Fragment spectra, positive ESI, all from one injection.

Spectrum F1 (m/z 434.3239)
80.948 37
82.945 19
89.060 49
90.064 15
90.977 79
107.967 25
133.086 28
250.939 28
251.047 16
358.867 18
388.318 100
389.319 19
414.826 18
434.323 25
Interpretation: By mass alone: 89.060 C4H9O2+. Often a marker: 89.060 (polyethylene glycol unit); isomers are possible. It comes off at 4.5 min.

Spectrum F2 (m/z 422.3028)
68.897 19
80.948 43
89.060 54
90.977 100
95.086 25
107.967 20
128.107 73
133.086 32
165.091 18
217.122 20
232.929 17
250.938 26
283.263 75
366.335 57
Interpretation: Best ion formula, uncertain: C23H45KNO3+. This ion alone may not settle the call. It comes off at 4.5 min.

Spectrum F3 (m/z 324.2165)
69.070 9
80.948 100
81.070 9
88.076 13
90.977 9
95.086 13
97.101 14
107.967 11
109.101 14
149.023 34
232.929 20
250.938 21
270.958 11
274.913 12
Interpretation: Best ion formula, uncertain: C18H30NO4+. It comes off at 4.5 min.

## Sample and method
Organism or sample type: Mus musculus
Instrument: Q Exactive Plus
Treatment: acetamiprid
Strain: Neuro-2a
Material: cells
Title: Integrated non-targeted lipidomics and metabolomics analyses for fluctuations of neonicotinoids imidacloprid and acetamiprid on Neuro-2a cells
